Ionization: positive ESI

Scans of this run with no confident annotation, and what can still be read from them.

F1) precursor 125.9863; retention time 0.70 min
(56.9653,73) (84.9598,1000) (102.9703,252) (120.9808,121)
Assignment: Likely calcium adduct ion: CaC3H4NO2+. Estimated probability 0.65.

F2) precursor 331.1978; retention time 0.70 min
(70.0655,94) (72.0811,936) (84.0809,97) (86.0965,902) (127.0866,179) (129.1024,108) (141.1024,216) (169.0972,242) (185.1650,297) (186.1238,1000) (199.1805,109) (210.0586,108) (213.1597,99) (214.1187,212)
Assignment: [M+H]+ of C14H26N4O5; a weak lead is Asn-Val-Val, CC(C)C(NC(=O)C(NC(=O)C(N)CC(N)=O)C(C)C)C(=O)O or something close to it. Estimated probability 0.52.
Peak formulas, by exact mass: 214.1187 C9H16N3O3+ | 213.1597 C11H21N2O2+ | 199.1805 C11H23N2O+ | 186.1238 C8H16N3O2+ | 185.1650 C10H21N2O+ | 169.0972 C8H13N2O2+ | 141.1024 C7H13N2O+ | 129.1024 C6H13N2O+ | 127.0866 C6H11N2O+ | 86.0965 C5H12N+ | 84.0809 C5H10N+ | 72.0811 C4H10N+ | 70.0655 C4H8N+
Possible structures for C14H26N4O5 [M+H]+ (probability): Asn-Val-Val, CC(C)C(NC(=O)C(NC(=O)C(N)CC(N)=O)C(C)C)C(=O)O, p=0.37 | other, p=0.63

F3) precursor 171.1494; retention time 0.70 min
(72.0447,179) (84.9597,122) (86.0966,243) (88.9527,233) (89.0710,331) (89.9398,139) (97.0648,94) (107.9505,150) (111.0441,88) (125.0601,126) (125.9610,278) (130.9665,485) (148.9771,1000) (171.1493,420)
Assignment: Ion formula probably C9H19N2O+. Some main peaks are unassigned, so the spectrum may be mixed.

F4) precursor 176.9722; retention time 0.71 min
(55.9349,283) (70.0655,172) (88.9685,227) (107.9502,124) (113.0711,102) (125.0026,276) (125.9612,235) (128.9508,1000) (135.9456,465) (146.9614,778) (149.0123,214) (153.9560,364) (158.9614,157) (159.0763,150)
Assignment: Likely inorganic or metal-containing ion. Estimated probability 0.80.

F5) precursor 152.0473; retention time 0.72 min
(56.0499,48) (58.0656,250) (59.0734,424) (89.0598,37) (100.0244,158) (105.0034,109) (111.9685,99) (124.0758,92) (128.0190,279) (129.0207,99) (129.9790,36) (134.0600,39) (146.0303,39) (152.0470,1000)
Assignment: Low-mass fragments fit 89.0598 C4H9O2+, 58.0656 C3H8N+, 56.0499 C3H6N+. No formula scored well. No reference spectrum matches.

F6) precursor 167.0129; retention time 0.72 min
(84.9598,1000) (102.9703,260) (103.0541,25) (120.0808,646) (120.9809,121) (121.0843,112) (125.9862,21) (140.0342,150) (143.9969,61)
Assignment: Likely calcium adduct ion: CaC5H7N2O2+. Estimated probability 0.86.

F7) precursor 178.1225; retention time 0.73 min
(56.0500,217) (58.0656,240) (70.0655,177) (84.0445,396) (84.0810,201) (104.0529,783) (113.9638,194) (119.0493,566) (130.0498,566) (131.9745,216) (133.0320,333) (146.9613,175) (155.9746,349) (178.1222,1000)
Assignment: Ion formula probably C11H16NO+.

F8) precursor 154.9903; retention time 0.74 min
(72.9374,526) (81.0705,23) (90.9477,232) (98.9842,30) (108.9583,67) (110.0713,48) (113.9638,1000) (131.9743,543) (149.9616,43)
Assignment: Likely inorganic or metal-containing ion. Estimated probability 0.80.

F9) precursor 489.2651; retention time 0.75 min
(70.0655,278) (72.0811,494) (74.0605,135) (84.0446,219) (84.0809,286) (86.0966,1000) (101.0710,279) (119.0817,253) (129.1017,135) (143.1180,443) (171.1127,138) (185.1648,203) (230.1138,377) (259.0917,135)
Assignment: C20H37N6O8+; most likely C20H36N6O8 as [M+H]+. No structure assigned. Estimated probability 0.76.
Peak formulas, by exact mass: 259.0917 C10H15N2O6+ | 230.1138 C9H16N3O4+ | 185.1648 C10H21N2O+ | 171.1127 C8H15N2O2+ | 143.1180 C7H15N2O+ | 129.1017 C6H13N2O+ | 119.0817 C4H11N2O2+ | 101.0710 C4H9N2O+ | 86.0966 C5H12N+ | 84.0809 C5H10N+ | 84.0446 C4H6NO+ | 74.0605 C3H8NO+ | 72.0811 C4H10N+ | 70.0655 C4H8N+

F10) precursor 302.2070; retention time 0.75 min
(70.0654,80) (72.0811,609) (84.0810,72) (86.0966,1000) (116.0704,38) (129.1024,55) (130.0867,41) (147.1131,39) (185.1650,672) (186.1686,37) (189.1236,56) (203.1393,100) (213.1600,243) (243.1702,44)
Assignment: [M+H]+ of C14H27N3O4; a weak lead is Ile-Val-Ala, CCC(C)C(N)C(=O)NC(C(=O)NC(C)C(=O)O)C(C)C or something close to it. Estimated probability 0.51.
Peak formulas, by exact mass: 243.1702 C12H23N2O3+ (C2H5NO lost) | 213.1600 C11H21N2O2+ (C3H7NO2 lost) | 203.1393 C9H19N2O3+ (C5H9NO lost) | 189.1236 C8H17N2O3+ | 185.1650 C10H21N2O+ | 130.0867 C6H12NO2+ | 129.1024 C6H13N2O+ | 86.0966 C5H12N+ | 84.0810 C5H10N+ | 72.0811 C4H10N+ | 70.0654 C4H8N+
Possible structures for C14H27N3O4 [M+H]+ (probability): Ile-Val-Ala, CCC(C)C(N)C(=O)NC(C(=O)NC(C)C(=O)O)C(C)C, p=0.24 | Val-Ile-Ala, CCC(C)C(NC(=O)C(N)C(C)C)C(=O)NC(C)C(=O)O, p=0.04 | Leu-Val-Ala, CC(C)CC(N)C(=O)NC(C(=O)NC(C)C(=O)O)C(C)C, p=0.03 | other, p=0.69

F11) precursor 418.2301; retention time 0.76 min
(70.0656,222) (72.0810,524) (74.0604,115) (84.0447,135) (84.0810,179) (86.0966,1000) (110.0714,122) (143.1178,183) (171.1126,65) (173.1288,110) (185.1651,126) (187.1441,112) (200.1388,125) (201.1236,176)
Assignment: Low-mass fragments fit 86.0966 C5H12N+, 84.0810 C5H10N+, 84.0447 C4H6NO+, 74.0604 C3H8NO+, 72.0810 C4H10N+, 70.0656 C4H8N+. No formula scored well. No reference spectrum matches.

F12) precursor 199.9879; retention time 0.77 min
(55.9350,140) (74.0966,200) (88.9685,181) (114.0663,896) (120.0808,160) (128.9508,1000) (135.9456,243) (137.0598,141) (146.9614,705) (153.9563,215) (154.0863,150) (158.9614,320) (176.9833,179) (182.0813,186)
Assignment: Likely inorganic or metal-containing ion. Estimated probability 0.80.

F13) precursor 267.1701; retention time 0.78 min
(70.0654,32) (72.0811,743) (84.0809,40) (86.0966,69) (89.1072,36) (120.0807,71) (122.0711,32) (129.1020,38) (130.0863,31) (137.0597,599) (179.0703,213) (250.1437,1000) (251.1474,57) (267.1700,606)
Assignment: [M+H]+ of C14H22N2O3, probably COc1cc(CCC(=O)NCCCCN)ccc1O. Estimated probability 0.76.
Peak formulas, by exact mass: 267.1700 C14H23N2O3+ (precursor) | 250.1437 C14H20NO3+ (NH3 lost) | 179.0703 C10H11O3+ (C4H12N2 lost) | 137.0597 C8H9O2+ | 120.0807 C8H10N+ | 86.0966 C5H12N+ | 84.0809 C5H10N+ | 72.0811 C4H10N+
Possible structures for C14H22N2O3 [M+H]+ (probability): COc1cc(CCC(=O)NCCCCN)ccc1O, p=0.76 | other, p=0.24

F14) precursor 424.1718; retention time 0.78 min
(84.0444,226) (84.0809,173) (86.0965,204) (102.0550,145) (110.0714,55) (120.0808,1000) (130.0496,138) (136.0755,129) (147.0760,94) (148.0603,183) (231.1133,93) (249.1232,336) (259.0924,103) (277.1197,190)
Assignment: [M+H]+ of C19H25N3O8; a weak lead is Phe-Glu-Glu, NC(Cc1ccccc1)C(=O)NC(CCC(=O)O)C(=O)NC(CCC(=O)O)C(=O)O or something close to it. Estimated probability 0.52.
Peak formulas, by exact mass: 277.1197 C14H17N2O4+ | 259.0924 C10H15N2O6+ | 249.1232 C13H17N2O3+ | 231.1133 C13H15N2O2+ | 148.0603 C5H10NO4+ | 147.0760 C5H11N2O3+ | 136.0755 C8H10NO+ | 130.0496 C5H8NO3+ | 120.0808 C8H10N+ | 110.0714 C5H8N3+ | 102.0550 C4H8NO2+ | 86.0965 C5H12N+ | 84.0809 C5H10N+ | 84.0444 C4H6NO+
Possible structures for C19H25N3O8 [M+H]+ (probability): Phe-Glu-Glu, NC(Cc1ccccc1)C(=O)NC(CCC(=O)O)C(=O)NC(CCC(=O)O)C(=O)O, p=0.39 | Glu-Phe-Glu, NC(CCC(=O)O)C(=O)NC(Cc1ccccc1)C(=O)NC(CCC(=O)O)C(=O)O, p=0.09 | other, p=0.52

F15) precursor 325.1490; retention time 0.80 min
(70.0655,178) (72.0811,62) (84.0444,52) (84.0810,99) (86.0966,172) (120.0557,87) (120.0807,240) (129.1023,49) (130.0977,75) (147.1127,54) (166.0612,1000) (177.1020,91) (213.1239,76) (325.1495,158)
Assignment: Ion formula probably C14H21N4O5+. Estimated probability 0.66.
Peak formulas, by exact mass: 325.1495 C14H21N4O5+ (precursor) | 213.1239 C10H17N2O3+ | 177.1020 C10H13N2O+ | 166.0612 C7H8N3O2+ | 147.1127 C6H15N2O2+ | 130.0977 C5H12N3O+ | 129.1023 C6H13N2O+ | 120.0807 C8H10N+ | 120.0557 C6H6N3+ | 86.0966 C5H12N+ | 84.0810 C5H10N+ | 84.0444 C4H6NO+ | 72.0811 C4H10N+ | 70.0655 C4H8N+
